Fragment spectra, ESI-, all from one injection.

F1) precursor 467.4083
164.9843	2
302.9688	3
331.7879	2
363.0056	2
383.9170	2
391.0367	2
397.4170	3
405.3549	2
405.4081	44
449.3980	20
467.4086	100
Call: Best ion formula, uncertain: C29H55O4-. tR 3.2 min. Energy setting: 35.
Peak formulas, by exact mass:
  467.4086 C29H55O4- (precursor)
  449.3980 C29H53O3- (H2O lost)
  405.4081 C28H53O- (CH2O3 lost)
Chance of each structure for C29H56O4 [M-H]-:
  2,2,3,3-tetramethylpentacosanedioic acid, CC(C)(CCCCCCCCCCCCCCCCCCCCCC(=O)O)C(C)(C)C(=O)O, p=8%
  nonacosanedioic acid, O=C(O)CCCCCCCCCCCCCCCCCCCCCCCCCCCC(=O)O, p=4%
  something else, p=88%

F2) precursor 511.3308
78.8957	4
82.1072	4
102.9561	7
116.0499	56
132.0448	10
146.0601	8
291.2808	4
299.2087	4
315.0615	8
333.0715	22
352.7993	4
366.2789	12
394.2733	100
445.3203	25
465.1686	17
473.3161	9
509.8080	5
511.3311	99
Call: Best ion formula, uncertain: C34H43N2O2-. tR 3.2 min. Energy setting: 35.
Peak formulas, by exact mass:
  511.3311 C34H43N2O2- (precursor)
  473.3161 C31H41N2O2- (C3H2 lost)
  445.3203 C30H41N2O- (C4H2O lost)
  394.2733 C26H36NO2-
  366.2789 C25H36NO-
  291.2808 C19H35N2-
  146.0601 C9H8NO-
  132.0448 C8H6NO-
  116.0499 C8H6N-

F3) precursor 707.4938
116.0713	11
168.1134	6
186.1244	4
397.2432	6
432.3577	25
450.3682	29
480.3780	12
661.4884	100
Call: Ranked ion formulas (unconfirmed): C38H67N4O8- (90% of fragment height). Neutral losses: CH2O2 to 661.4884. tR 3.3 min. Energy setting: 35.

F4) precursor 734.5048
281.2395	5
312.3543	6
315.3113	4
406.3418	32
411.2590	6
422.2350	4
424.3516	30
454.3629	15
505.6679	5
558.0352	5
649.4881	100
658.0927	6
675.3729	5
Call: Ranked ion formulas (unconfirmed): C38H72NO12- (71% of fragment height). tR 3.3 min. Energy setting: 35.

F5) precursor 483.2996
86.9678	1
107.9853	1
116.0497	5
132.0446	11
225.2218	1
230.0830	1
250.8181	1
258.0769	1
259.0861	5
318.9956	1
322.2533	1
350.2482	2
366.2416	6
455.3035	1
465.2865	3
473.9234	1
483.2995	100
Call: Ranked ion formulas (unconfirmed): C32H39N2O2- (79% of fragment height). The first would be C32H40N2O2 as [M-H]-. If C32H39N2O2-: assigned ions: 465.2865 C32H37N2O-, 455.3035 C31H39N2O-, 366.2416 C24H32NO2-, 350.2482 C24H32NO-, 322.2533 C23H32N-, 259.0861 C17H11N2O-, 225.2218 C15H29O-, 132.0446 C8H6NO-, 116.0497 C8H6N-. Neutral losses: H2O to 465.2865, CO to 455.3035. tR 3.3 min. Energy setting: 35.

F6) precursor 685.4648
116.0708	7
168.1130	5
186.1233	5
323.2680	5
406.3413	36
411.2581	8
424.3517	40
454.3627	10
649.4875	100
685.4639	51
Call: Neutral losses: HCl to 649.4875. tR 3.3 min. Energy setting: 35.

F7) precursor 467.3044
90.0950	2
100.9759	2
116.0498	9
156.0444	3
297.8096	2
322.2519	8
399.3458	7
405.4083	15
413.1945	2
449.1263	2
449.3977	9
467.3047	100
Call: Best ion formula, uncertain: C32H39N2O-. Another ion of the same compound would help confirm this. tR 3.3 min. Energy setting: 35.

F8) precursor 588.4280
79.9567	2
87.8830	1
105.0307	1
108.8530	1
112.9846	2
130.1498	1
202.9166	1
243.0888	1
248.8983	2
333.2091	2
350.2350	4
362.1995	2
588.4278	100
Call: C32H62NO6S-; most likely C32H63NO6S as [M-H]-. No structure assigned. Class: Fatty Acyls. This scan alone may not settle the call. tR 3.3 min. Energy setting: 35.
Peak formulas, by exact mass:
  588.4278 C32H62NO6S- (precursor)
  362.1995 C17H32NO5S-
  350.2350 C17H36NO4S-
  333.2091 C17H33O4S-
Chance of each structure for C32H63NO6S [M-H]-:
  CC(C)CCCCCCCCCCCC(O)C(CS(=O)(=O)O)NC(=O)C(=O)CCCCCCCCCCC(C)C, p=30%
  CCCCCC=CCCCCCCC(O)C(=O)NC(CS(=O)(=O)O)C(O)CCCCCCCCCCCCCC, p=24%
  something else, p=46%

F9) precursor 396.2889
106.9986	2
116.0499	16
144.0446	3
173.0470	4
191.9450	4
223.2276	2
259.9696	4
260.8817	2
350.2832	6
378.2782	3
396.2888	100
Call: Ranked ion formulas (unconfirmed): C26H38NO2- (67% of fragment height); C21H38N3O4- (67% of fragment height). If C26H38NO2-: peaks explained: 378.2782 C26H36NO-, 350.2832 C25H36N-, 144.0446 C9H6NO-, 116.0499 C8H6N-. Neutral losses: H2O to 378.2782, CH2O2 to 350.2832. tR 3.3 min. Energy setting: 35.

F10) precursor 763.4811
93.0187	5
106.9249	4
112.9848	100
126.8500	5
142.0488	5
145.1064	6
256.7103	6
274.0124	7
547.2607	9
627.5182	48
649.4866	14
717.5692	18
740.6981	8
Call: Best ion formula, uncertain: C38H68N4NaO10-. Another ion of the same compound would help confirm this. tR 3.3 min. Energy setting: 35.
Peak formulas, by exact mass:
  547.2607 C26H40N2NaO9-
  112.9848 C2H2NaO4-

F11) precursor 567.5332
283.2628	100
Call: Best ion formula, uncertain: C36H71O4-. tR 3.4 min. Energy setting: 35.
Peak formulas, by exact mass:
  283.2628 C18H35O2-

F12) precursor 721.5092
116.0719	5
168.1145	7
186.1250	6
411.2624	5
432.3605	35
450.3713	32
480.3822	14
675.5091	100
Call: Best ion formula, uncertain: C39H69N4O8-. tR 3.4 min. Energy setting: 35.
Peak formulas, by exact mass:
  675.5091 C38H67N4O6- (CH2O2 lost)
  432.3605 C26H46N3O2-
  411.2624 C20H35N4O5-
  186.1250 C8H16N3O2-
  168.1145 C8H14N3O-
  116.0719 C5H10NO2-

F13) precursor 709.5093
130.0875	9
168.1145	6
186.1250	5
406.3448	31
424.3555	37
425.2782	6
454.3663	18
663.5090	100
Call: Best ion formula, uncertain: C38H69N4O8-. tR 3.4 min. Energy setting: 35.
Peak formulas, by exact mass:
  663.5090 C37H67N4O6- (CH2O2 lost)
  425.2782 C21H37N4O5-
  406.3448 C24H44N3O2-
  186.1250 C8H16N3O2-
  168.1145 C8H14N3O-
  130.0875 C6H12NO2-

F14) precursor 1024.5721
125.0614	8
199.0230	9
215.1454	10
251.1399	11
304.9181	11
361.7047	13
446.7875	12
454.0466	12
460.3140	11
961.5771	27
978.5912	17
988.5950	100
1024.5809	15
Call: Neutral losses: HCl to 988.5950. tR 3.4 min. Energy setting: 35.

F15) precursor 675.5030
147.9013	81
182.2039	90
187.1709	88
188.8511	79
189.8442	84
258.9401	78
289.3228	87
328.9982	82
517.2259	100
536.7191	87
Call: Best ion formula, uncertain: C38H67N4O6-. Another ion of the same compound would help confirm this. Some main peaks are unassigned, so the spectrum may be mixed. The spectrum may be mixed. tR 3.5 min. Energy setting: 35.

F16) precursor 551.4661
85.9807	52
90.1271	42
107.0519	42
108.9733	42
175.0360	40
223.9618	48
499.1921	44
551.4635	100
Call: Best ion formula, uncertain: C34H63O5-. This scan alone may not settle the call. Some main peaks are unassigned, so the spectrum may be mixed. tR 3.5 min. Energy setting: 35.

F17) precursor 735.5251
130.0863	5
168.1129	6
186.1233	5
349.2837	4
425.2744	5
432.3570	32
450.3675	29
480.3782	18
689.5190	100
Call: Best ion formula, uncertain: C40H71N4O8-. tR 3.5 min. Energy setting: 35.
Peak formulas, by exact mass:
  689.5190 C39H69N4O6- (CH2O2 lost)
  450.3675 C26H48N3O3-
  432.3570 C26H46N3O2-
  425.2744 C21H37N4O5-
  186.1233 C8H16N3O2-
  168.1129 C8H14N3O-
  130.0863 C6H12NO2-

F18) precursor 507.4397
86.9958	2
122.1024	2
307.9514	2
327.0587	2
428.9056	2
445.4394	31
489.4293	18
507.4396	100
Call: Best ion formula, uncertain: C32H59O4-. tR 3.6 min. Energy setting: 35.
Peak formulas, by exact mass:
  507.4396 C32H59O4- (precursor)
  489.4293 C32H57O3- (H2O lost)
  445.4394 C31H57O- (CH2O3 lost)

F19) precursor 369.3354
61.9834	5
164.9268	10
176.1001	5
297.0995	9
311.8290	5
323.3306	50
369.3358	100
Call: Best ion formula, uncertain: C23H45O3-. The spectrum may be mixed. tR 3.6 min. Energy setting: 35.
Peak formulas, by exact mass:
  369.3358 C23H45O3- (precursor)
  323.3306 C22H43O- (CH2O2 lost)

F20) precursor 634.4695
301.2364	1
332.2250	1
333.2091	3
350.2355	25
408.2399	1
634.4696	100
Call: Best ion formula, uncertain: C34H68NO7S-. Class: Fatty Acyls. tR 3.6 min. Energy setting: 35.
Peak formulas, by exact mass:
  634.4696 C34H68NO7S- (precursor)
  408.2399 C19H38NO6S-
  350.2355 C17H36NO4S-
  301.2364 C17H33O4-

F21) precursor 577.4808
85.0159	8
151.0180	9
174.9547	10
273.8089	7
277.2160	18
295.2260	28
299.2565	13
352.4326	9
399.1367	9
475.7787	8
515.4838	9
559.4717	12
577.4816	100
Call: Best ion formula, uncertain: C36H65O5-. tR 3.6 min. Energy setting: 35.
Peak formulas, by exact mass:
  577.4816 C36H65O5- (precursor)
  559.4717 C36H63O4- (H2O lost)
  515.4838 C35H63O2- (CH2O3 lost)
  299.2565 C18H35O3-
  295.2260 C18H31O3-
  277.2160 C18H29O2-

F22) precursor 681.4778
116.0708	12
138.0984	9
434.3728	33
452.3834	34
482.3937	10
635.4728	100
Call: Neutral losses: CH2O2 to 635.4728. tR 3.7 min. Energy setting: 35.

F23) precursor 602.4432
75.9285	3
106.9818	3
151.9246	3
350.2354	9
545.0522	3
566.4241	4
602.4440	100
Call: Tentatively CCCCCCCCC=CCCCCC(O)C(=O)NC(CS(=O)(=O)O)C(O)CCCCCCCCCCCCCC or a related isomer (C33H65NO6S, [M-H]-). This scan alone may not settle the call. tR 3.8 min. Energy setting: 35.
Peak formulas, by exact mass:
  602.4440 C33H64NO6S- (precursor)
  566.4241 C33H60NO4S- (2 H2O lost)
  350.2354 C17H36NO4S-
  106.9818 C2H3O3S-
Chance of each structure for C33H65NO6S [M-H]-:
  CCCCCCCCC=CCCCCC(O)C(=O)NC(CS(=O)(=O)O)C(O)CCCCCCCCCCCCCC, p=25%
  something else, p=75%

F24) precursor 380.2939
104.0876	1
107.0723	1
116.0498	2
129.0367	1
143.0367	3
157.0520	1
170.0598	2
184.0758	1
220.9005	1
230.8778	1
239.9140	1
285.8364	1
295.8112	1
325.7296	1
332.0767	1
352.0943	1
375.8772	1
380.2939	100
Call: Ranked ion formulas (unconfirmed): C26H38NO- (42% of fragment height). The first would be C26H39NO as [M-H]-. If C26H38NO-: main product ions: 184.0758 C12H10NO-, 170.0598 C11H8NO-, 116.0498 C8H6N-. tR 3.8 min. Energy setting: 35.

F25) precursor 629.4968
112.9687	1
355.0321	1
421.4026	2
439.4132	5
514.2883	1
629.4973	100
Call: Ranked ion formulas (unconfirmed): C40H69O3S- (70% of fragment height). The first would be C40H70O3S as [M-H]-. If C40H69O3S-: fragments: 439.4132 C28H55O3-, 421.4026 C28H53O2-, 112.9687 C4HO2S-. tR 3.8 min. Energy setting: 35.

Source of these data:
Organism: Homo sapiens
Mass spectrometer: Obitrap ID-X Tribrid
Sample: clinical group: deceased body donor; time: 834 days post-mortem; method: HILIC, negative ESI, metabolomics; material: tibial bone; decomposition stage: Skeletonised
Project: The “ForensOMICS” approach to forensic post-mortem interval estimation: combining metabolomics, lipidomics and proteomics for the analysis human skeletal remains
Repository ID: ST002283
